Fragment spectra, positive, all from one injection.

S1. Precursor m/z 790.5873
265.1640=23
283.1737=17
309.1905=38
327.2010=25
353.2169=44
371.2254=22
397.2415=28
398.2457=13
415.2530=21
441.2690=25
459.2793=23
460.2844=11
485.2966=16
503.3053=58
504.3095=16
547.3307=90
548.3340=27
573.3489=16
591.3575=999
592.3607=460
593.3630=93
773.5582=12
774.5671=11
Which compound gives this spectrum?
C39H84NO14+; most likely C39H80O14 as [M+NH4]+. No structure assigned. This scan alone may not settle the call. RT 9.5 min.
Ranked candidates for C39H80O14 [M+NH4]+: CCCCCCCCCCCCCOCCOCCOCCOCCOCCOCCOCCOCCOCCOCCOCCOCCOCCO (0.22); CCCCCCCCCCCC(C)OCCOCCOCCOCCOCCOCCOCCOCCOCCOCCOCCOCCOCCO (in silico) (0.03); CC(C)CCCCCCCCCCOCCOCCOCCOCCOCCOCCOCCOCCOCCOCCOCCOCCOCCO (0.03); none of these (0.72)
Assigned peaks: 591.3575 = C26H55O14+ (loss of C13H29N); 547.3307 = C24H51O13+; 503.3053 = C22H47O12+; 353.2169 = C16H33O8+

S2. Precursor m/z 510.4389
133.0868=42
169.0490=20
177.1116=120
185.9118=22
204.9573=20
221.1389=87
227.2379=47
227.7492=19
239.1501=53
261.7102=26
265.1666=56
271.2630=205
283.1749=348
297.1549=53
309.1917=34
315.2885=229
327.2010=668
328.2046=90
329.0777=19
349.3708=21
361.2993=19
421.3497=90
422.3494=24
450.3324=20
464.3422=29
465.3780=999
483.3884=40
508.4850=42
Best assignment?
C27H60NO7+; most likely C27H56O7 as [M+NH4]+. No structure assigned. This scan alone may not settle the call. RT 9.6 min.
Ranked candidates for C27H56O7 [M+NH4]+: CCCCCCCCCCCCCCCOCCOCCOCCOCCOCCOCCO (0.41); none of these (0.59)
Assigned peaks: 465.3780 = C25H53O7+ (loss of C2H7N); 421.3497 = C23H49O6+ (loss of C4H11NO); 283.1749 = C12H27O7+; 271.2630 = C17H35O2+

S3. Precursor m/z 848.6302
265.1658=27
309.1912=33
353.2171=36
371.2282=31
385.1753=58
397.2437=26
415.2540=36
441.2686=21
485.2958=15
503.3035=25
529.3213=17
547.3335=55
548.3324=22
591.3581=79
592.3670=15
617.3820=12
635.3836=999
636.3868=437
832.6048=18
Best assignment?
C42H90NO15+; most likely C42H86O15 as [M+NH4]+. No structure assigned. This scan alone may not settle the call. RT 9.6 min.
Ranked candidates for C42H86O15 [M+NH4]+: CCCCCCCCCCCCCCOCCOCCOCCOCCOCCOCCOCCOCCOCCOCCOCCOCCOCCOCCO (0.34); none of these (0.66)
Assigned peaks: 635.3836 = C28H59O15+; 591.3581 = C26H55O14+; 547.3335 = C24H51O13+

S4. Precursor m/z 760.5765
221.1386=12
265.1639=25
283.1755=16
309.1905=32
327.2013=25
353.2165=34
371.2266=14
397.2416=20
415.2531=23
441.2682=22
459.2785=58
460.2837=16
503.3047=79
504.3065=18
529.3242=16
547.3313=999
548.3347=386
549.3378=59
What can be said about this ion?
C38H82NO13+; most likely C38H78O13 as [M+NH4]+. No structure assigned. Likely class: Organooxygen compounds. This scan alone may not settle the call. RT 9.6 min.
Ranked candidates for C38H78O13 [M+NH4]+: CCCCCCCCCCCCCCOCCOCCOCCOCCOCCOCCOCCOCCOCCOCCOCCOCCO (0.26); none of these (0.74)
Assigned peaks: 547.3313 = C24H51O13+; 503.3047 = C22H47O12+; 459.2785 = C20H43O11+

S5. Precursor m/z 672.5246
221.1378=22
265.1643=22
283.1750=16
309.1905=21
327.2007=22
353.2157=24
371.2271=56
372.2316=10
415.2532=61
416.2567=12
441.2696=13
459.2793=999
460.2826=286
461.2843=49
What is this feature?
C34H74NO11+; most likely C34H70O11 as [M+NH4]+. No structure assigned. This scan alone may not settle the call. RT 9.7 min.
Ranked candidates for C34H70O11 [M+NH4]+: CCCCCCCCCCCCCCOCCOCCOCCOCCOCCOCCOCCOCCOCCOCCO (0.25); CCCCCCCCCCCCC(C)OCCOCCOCCOCCOCCOCCOCCOCCOCCOCCO (in silico) (0.05); none of these (0.70)
Assigned peaks: 459.2793 = C20H43O11+; 415.2532 = C18H39O10+; 371.2271 = C16H35O9+

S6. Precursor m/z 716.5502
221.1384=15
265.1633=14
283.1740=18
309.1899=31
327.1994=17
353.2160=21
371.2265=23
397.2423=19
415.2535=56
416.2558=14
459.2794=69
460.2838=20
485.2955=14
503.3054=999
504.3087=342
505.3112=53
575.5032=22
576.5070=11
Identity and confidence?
C36H78NO12+; most likely C36H74O12 as [M+NH4]+. No structure assigned. Likely class: Organooxygen compounds. This scan alone may not settle the call. RT 9.7 min.
Ranked candidates for C36H74O12 [M+NH4]+: CCCCCCCCCCCCCCOCCOCCOCCOCCOCCOCCOCCOCCOCCOCCOCCO (0.33); none of these (0.67)
Assigned peaks: 503.3054 = C22H47O12+; 459.2794 = C20H43O11+; 415.2535 = C18H39O10+

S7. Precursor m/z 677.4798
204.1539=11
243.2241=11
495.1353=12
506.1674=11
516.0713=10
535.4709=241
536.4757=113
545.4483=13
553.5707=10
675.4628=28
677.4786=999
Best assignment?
C34H70NaO11+; most likely C34H70O11 as [M+Na]+. No structure assigned. Another ion of the same compound would help confirm this. RT 9.8 min.
Assigned peaks: 677.4786 = precursor; 535.4709 = C32H64NaO4+ (loss of C2H6O7)

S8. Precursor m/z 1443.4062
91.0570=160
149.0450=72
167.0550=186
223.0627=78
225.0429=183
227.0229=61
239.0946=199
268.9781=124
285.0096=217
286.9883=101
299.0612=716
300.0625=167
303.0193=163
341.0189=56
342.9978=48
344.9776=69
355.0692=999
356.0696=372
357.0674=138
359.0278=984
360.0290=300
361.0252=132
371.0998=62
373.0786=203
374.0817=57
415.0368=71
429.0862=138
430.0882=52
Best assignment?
Reads as siloxane background ion. RT 9.8 min.

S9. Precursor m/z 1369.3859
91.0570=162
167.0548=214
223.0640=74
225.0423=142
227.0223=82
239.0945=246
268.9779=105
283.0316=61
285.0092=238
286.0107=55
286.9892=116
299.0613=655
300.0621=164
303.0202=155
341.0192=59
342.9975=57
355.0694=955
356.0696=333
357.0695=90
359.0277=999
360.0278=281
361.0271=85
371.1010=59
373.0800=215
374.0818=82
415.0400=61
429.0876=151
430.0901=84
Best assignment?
Reads as siloxane background ion. RT 9.9 min.

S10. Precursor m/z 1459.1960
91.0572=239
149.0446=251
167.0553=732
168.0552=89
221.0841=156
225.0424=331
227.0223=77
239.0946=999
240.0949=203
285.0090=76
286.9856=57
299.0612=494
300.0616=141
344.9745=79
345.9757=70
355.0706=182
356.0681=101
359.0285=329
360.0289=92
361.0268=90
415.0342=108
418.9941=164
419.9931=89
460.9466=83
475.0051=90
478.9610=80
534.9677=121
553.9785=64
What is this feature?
Reads as siloxane background ion. RT 10.0 min.

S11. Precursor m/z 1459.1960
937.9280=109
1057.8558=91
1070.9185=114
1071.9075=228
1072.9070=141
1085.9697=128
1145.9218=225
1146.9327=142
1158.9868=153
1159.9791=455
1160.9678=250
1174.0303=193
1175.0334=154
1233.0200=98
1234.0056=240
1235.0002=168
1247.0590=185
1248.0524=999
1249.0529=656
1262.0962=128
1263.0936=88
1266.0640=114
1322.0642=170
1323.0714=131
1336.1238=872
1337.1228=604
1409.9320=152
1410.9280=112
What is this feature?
Reads as siloxane background ion. This scan alone may not settle the call. RT 10.0 min.

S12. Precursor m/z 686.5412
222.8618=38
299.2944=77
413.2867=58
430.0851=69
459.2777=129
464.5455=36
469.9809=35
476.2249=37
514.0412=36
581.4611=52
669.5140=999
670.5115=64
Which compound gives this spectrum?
Tentatively CCCCCCCCCCCCCCCOCCOCCOCCOCCOCCOCCOCCOCCOCCOCCO or a related isomer (C35H72O11, [M+NH4]+). This scan alone may not settle the call. RT 10.0 min.
Ranked candidates for C35H72O11 [M+NH4]+: CCCCCCCCCCCCCCCOCCOCCOCCOCCOCCOCCOCCOCCOCCOCCO (0.36); none of these (0.64)
Assigned peaks: 670.5115 = C34H72NO11+ (loss of CH4); 669.5140 = C35H73O11+ (loss of NH3); 581.4611 = C31H65O9+ (loss of C4H11NO2); 459.2777 = C20H43O11+; 299.2944 = C19H39O2+

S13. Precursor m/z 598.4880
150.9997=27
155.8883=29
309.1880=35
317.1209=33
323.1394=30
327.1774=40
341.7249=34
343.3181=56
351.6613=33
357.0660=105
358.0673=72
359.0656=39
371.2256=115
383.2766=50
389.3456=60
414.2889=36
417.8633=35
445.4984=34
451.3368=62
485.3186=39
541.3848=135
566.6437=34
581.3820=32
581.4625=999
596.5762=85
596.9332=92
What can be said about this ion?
Tentatively CCCCCCCCCCCCCCCOCCOCCOCCOCCOCCOCCOCCOCCO or a related isomer (C31H64O9, [M+NH4]+). This scan alone may not settle the call. RT 10.0 min.
Ranked candidates for C31H64O9 [M+NH4]+: CCCCCCCCCCCCCCCOCCOCCOCCOCCOCCOCCOCCOCCO (0.62); none of these (0.38)
Assigned peaks: 581.4625 = C31H65O9+ (loss of NH3); 371.2256 = C16H35O9+

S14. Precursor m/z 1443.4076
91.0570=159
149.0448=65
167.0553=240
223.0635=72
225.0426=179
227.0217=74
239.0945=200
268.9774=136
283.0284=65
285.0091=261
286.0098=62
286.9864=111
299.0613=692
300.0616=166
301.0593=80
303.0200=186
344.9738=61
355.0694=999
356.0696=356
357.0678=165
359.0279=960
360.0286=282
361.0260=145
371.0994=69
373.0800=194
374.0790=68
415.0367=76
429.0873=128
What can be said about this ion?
Reads as siloxane background ion. RT 10.1 min.

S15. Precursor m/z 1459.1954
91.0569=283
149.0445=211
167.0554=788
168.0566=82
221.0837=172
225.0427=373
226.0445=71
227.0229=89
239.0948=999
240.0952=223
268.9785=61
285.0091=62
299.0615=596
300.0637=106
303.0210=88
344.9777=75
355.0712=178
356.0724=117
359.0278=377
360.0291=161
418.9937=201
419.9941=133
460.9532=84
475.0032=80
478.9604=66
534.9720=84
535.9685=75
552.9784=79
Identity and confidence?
Reads as siloxane background ion. RT 10.1 min.

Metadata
Instrument: LTQ Orbitrap Elite
Preparation in this study: Culture supernatant extracted by solid phase extraction on PPL at pH 2 or pH 8, eluted with methanol; LC-MS/MS on LTQ Orbitrap Elite, HCD 25 fragmentation in some runs.
Run type: standard
Method: HCD 25 fragmentation
Material: palytoxin standard
Dataset: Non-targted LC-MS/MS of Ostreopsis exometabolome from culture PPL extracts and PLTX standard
